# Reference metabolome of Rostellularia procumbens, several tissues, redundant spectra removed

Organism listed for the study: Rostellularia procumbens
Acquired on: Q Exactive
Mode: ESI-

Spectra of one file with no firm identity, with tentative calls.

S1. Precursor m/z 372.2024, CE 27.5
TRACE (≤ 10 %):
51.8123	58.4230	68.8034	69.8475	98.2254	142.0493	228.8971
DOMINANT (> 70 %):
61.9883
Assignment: Ion formula C18H30NO7-; adduct and structure open. (p = 0.92)

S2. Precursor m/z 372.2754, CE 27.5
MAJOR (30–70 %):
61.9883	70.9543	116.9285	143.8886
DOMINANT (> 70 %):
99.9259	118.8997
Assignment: Ion formula probably C20H38NO5-. Some main peaks are unassigned, so the spectrum may be mixed.

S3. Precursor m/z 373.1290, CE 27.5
TRACE (≤ 10 %):
61.9883	102.0561	128.0353	145.0295	145.0619	149.0246	211.0760	223.0764	224.0478	225.0554	238.0633	249.0551	250.0630	251.0706	266.0586	268.0695	277.0509 [C17H9O4- (loss of C3H12O3)]	278.0585	279.0663 [C17H11O4- (loss of C3H10O3)]	280.0738	282.0891	294.0897	296.0642	309.0755	311.0884	325.0739	340.0956
MINOR (10–30 %):
59.0138 [C2H3O2-]	146.0461	239.0713 [C15H11O3-]	326.1112	373.1290 [C20H21O7- precursor]
MAJOR (30–70 %):
267.0661 [C16H11O4-]	310.0846 [C18H14O5-•]
DOMINANT (> 70 %):
295.0612 [C17H11O5- (loss of C3H10O2)]	325.1078 [C19H17O5- (loss of CH4O2)]
Assignment: Likely formula C20H22O7 ([M-H]-, ion C20H21O7-). (p = 0.78)

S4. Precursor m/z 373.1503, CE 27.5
TRACE (≤ 10 %):
61.9883	71.0137 [C3H3O2-]	73.0294	85.0296 [C4H5O2-]	87.0089	89.0245 [C3H5O3-]	101.0247 [C4H5O3-]	113.0246 [C5H5O3-]	119.0353	120.9966	132.0455	136.0161	152.0718	201.1139	211.0867	213.1134 [C11H17O4-]	226.1536	269.1390 [C14H21O5-]	297.1242	329.1605	341.1130
MAJOR (30–70 %):
225.1494 [C13H21O3-]
DOMINANT (> 70 %):
59.0138 [C2H3O2-]
Assignment: Likely formula C17H26O9 ([M-H]-, ion C17H25O9-). (p = 0.86)

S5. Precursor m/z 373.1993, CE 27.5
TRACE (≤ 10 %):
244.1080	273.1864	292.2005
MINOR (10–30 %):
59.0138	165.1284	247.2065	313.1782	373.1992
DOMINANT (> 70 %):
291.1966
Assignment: Neutral losses: C2H4O2 to 313.1782. Small ions: 165.1284 C11H17O-, 59.0138 C2H3O2-. No confident formula. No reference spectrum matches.

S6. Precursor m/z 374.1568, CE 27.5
TRACE (≤ 10 %):
66.0348 [C4H4N-]	70.0531	82.0298 [C4H4NO-]	122.0246	131.0908	140.0354 [C6H6NO3-]	152.0353 [C7H6NO3-]	153.0305 [C6H5N2O3-]	174.9925	230.0884	232.0868	244.0649	356.0875
MINOR (10–30 %):
59.0138 [C2H3O2-]	111.0202 [C4H3N2O2-]	200.0563 [C8H10NO5-]	217.0027
MAJOR (30–70 %):
110.0248 [C5H4NO2-]
DOMINANT (> 70 %):
130.0874 [C6H12NO2-]	243.0620 [C9H11N2O6-]
Assignment: Ion formula probably C15H24N3O8-. (p = 0.51)

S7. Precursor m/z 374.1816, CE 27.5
TRACE (≤ 10 %):
123.0434
MINOR (10–30 %):
61.9882	71.0138 [C3H3O2-]	73.0292 [C3H5O2-]	85.0296 [C4H5O2-]	101.0246 [C4H5O3-]	222.1932	265.1802	266.1838	288.1986	289.1646	330.3508
MAJOR (30–70 %):
302.2049
DOMINANT (> 70 %):
59.0137 [C2H3O2-]
Assignment: Ion formula probably C17H28NO8-. (p = 0.80)

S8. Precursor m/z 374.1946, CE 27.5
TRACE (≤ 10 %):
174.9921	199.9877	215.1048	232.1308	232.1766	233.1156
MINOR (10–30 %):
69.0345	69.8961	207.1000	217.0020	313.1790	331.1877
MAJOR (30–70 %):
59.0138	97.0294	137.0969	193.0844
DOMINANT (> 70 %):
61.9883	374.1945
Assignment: Small ions: 137.0969 C9H13O-, 97.0294 C5H5O2-, 69.0345 C4H5O-, 59.0138 C2H3O2-. No confident formula. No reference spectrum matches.

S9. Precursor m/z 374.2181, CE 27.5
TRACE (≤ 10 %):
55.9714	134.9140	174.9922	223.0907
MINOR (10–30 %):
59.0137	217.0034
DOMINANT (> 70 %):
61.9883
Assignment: Small ions: 59.0137 C2H3O2-. Tentative formulas, best first: C18H32NO7-, score 0.77. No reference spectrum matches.

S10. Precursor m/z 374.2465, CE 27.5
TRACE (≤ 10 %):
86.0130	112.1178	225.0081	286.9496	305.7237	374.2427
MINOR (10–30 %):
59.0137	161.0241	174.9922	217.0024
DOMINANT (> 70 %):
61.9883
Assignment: Small ions: 59.0137 C2H3O2-. Tentative formulas, best first: C19H37NO4P-, score 0.42. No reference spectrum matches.

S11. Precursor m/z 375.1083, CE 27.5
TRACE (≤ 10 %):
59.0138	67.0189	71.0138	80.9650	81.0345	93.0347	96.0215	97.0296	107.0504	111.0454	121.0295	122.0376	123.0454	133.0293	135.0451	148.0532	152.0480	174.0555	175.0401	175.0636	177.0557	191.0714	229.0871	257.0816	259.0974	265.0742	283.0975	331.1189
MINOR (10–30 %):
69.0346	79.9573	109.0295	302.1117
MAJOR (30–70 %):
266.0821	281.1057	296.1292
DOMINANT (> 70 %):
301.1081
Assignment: Likely formula C19H20O8 ([M-H]-, ion C19H19O8-).

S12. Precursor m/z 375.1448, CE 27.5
TRACE (≤ 10 %):
59.0137 [C2H3O2-]	93.0348	122.0376	146.0375	147.0454	151.0359	161.0608	166.0591	179.0713 [C10H11O3-]	180.0430	196.0699	266.0822	281.1061	283.0961	297.0779	313.1037	328.1275
MINOR (10–30 %):
121.0295 [C7H5O2-]	164.0479 [C9H8O3-•]	296.1286	312.1005 [C18H16O5-•]
MAJOR (30–70 %):
150.0324 [C8H6O3-•]	195.0663 [C10H11O4-]
DOMINANT (> 70 %):
149.0244 [C8H5O3-]	165.0556 [C9H9O3-]	327.1238 [C19H19O5- (loss of CH4O2)]
Assignment: [M-H]- of C20H24O7; best candidate, uncertain: COc1cc(C(O)C(CO)Oc2ccc(C=CCO)cc2OC)ccc1O. (p = 0.52).
Ranked candidates for C20H24O7 [M-H]-: COc1cc(C(O)C(CO)Oc2ccc(C=CCO)cc2OC)ccc1O: 0.52; COc1cc(C=CCO)ccc1Oc1ccc(C(O)C(O)CO)cc1OC: 0.05; COc1cc(C(O)C(CO)Oc2cccc(OC)c2C=CCO)ccc1O: 0.05; something else: 0.38

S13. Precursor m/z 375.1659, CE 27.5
TRACE (≤ 10 %):
55.0187 [C3H3O-]	57.0343	73.0294 [C3H5O2-]	83.0138 [C4H3O2-]	87.0088	95.0138	102.0562	103.0597	128.0352	129.0389	150.0323	161.0454	165.0559	177.0919 [C11H13O2-]	179.0567 [C6H11O6-]	184.0878	197.0206	198.0673	217.0034	240.0656	241.0736	256.0932
MINOR (10–30 %):
85.0295 [C4H5O2-]	89.0244 [C3H5O3-]	101.0244 [C4H5O3-]	113.0245 [C5H5O3-]	119.0349 [C4H7O4-]	146.0460	147.0498	212.0828	357.1556 [C17H25O8- (loss of H2O)]
MAJOR (30–70 %):
59.0138 [C2H3O2-]	71.0138 [C3H3O2-]
DOMINANT (> 70 %):
255.0888	375.1666 [C17H27O9- precursor]
Assignment: Likely formula C17H28O9 ([M-H]-, ion C17H27O9-). (p = 0.92)

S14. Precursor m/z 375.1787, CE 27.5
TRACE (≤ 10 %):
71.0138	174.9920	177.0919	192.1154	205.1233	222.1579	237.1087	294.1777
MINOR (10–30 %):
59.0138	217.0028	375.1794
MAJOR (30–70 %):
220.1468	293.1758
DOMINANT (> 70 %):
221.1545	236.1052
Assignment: Small ions: 71.0138 C3H3O2-, 59.0138 C2H3O2-. No confident formula. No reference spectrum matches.

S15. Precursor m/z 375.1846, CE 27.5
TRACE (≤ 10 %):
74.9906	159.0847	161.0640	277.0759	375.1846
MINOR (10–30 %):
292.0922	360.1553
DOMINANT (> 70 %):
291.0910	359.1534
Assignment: Tentative formulas, best first: C20H28N2O3P-, score 0.49; C21H28ClN2O2-, score 0.15. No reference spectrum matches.
